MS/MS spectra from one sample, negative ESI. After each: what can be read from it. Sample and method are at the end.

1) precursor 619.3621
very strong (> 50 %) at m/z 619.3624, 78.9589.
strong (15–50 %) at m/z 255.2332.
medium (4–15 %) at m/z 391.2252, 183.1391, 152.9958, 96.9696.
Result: A weak lead: PA 28:2;O2, C31H57O10P, [M-H]-.
Peak assignments: 78.9589 = O3P-; 96.9696 = H2O4P-; 152.9958 = C3H6O5P-; 183.1391 = C11H19O2-; 255.2332 = C16H31O2-; 391.2252 = C19H36O6P-; 619.3624 = C31H56O10P- precursor

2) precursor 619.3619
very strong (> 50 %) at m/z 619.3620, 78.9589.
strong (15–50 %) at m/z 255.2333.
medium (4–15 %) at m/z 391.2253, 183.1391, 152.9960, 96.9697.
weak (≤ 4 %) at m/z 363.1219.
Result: A weak lead: PA 28:2;O2, C31H57O10P, [M-H]-.
Peak assignments: 78.9589 = O3P-; 96.9697 = H2O4P-; 152.9960 = C3H6O5P-; 183.1391 = C11H19O2-; 255.2333 = C16H31O2-; 391.2253 = C19H36O6P-; 619.3620 = C31H56O10P- precursor

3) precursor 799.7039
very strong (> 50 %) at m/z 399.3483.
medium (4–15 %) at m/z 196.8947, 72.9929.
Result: Best ion formula, uncertain: C48H95O8-.
Peak assignments: 72.9929 = C2HO3-; 399.3483 = C24H47O4-

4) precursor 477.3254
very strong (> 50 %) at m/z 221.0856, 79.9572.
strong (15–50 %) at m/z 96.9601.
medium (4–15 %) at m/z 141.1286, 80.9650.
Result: Likely formula C25H50O6S ([M-H]-, ion C25H49O6S-).
Peak assignments: 80.9650 = HO3S-; 96.9601 = HO4S-; 141.1286 = C9H17O-; 221.0856 = C9H17O4S-

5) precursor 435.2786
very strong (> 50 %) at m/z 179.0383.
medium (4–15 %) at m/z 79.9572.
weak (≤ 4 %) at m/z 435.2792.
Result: Best ion formula, uncertain: C22H43O6S-.
Peak assignments: 179.0383 = C6H11O4S-; 435.2792 = C22H43O6S- precursor

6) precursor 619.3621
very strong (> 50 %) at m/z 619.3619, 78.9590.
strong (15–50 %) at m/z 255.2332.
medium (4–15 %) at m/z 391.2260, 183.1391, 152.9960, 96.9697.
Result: A weak lead: PA 28:2;O2, C31H57O10P, [M-H]-.
Peak assignments: 78.9590 = O3P-; 96.9697 = H2O4P-; 152.9960 = C3H6O5P-; 183.1391 = C11H19O2-; 255.2332 = C16H31O2-; 391.2260 = C19H36O6P-; 619.3619 = C31H56O10P- precursor

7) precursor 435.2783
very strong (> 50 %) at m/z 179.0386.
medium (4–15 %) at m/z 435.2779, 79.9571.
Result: Best ion formula, uncertain: C22H43O6S-.
Peak assignments: 179.0386 = C6H11O4S-; 435.2779 = C22H43O6S- precursor

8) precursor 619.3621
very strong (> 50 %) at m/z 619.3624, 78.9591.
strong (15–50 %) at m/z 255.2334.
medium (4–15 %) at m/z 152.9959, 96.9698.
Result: A weak lead: PA 28:2;O2, C31H57O10P, [M-H]-.
Peak assignments: 78.9591 = O3P-; 96.9698 = H2O4P-; 152.9959 = C3H6O5P-; 255.2334 = C16H31O2-; 619.3624 = C31H56O10P- precursor

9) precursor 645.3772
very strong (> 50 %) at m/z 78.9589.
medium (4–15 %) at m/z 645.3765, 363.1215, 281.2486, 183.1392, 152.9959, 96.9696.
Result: A weak lead: PA 30:3;O2, C33H59O10P, [M-H]-.
Peak assignments: 78.9589 = O3P-; 96.9696 = H2O4P-; 152.9959 = C3H6O5P-; 183.1392 = C11H19O2-; 281.2486 = C18H33O2-; 363.1215 = C15H24O8P-; 645.3765 = C33H58O10P- precursor

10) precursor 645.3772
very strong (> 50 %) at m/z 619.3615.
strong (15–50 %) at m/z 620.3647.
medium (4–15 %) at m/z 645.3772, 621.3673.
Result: A weak lead: PA 30:3;O2, C33H59O10P, [M-H]-. A better scan would help confirm this.
Peak assignments: 619.3615 = C31H56O10P-; 645.3772 = C33H58O10P- precursor

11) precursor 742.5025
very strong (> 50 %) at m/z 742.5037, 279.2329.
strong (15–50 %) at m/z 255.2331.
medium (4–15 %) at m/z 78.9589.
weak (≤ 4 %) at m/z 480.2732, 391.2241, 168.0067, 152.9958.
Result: Best ion formula, uncertain: C40H73NO9P-. Likely class: Glycerophospholipids.
Peak assignments: 78.9589 = O3P-; 152.9958 = C3H6O5P-; 255.2331 = C16H31O2-; 279.2329 = C18H31O2-; 742.5037 = C40H73NO9P- precursor

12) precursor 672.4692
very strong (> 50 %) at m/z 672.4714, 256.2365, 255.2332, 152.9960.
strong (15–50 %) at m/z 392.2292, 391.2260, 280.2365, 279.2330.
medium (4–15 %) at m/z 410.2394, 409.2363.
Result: Composition C37H68O8P-; not identified further. The selected precursor is its M+1 isotope peak.

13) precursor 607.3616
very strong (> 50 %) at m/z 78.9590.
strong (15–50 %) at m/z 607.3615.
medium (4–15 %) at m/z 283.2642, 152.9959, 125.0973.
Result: A weak lead: PA 27:1;O2, C30H57O10P, [M-H]-.
Peak assignments: 78.9590 = O3P-; 125.0973 = C8H13O-; 152.9959 = C3H6O5P-; 283.2642 = C18H35O2-; 607.3615 = C30H56O10P- precursor

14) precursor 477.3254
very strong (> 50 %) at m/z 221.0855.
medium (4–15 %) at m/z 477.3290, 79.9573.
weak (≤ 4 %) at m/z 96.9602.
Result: Likely formula C25H50O6S ([M-H]-, ion C25H49O6S-).
Peak assignments: 221.0855 = C9H17O4S-; 477.3290 = C25H49O6S- precursor

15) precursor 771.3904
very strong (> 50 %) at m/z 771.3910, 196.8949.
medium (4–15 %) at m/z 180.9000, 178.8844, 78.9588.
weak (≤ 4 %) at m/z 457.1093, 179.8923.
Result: Best ion formula, uncertain: C35H64O16P-. This ion alone may not settle the call. Some main peaks are unassigned, so the spectrum may be mixed.
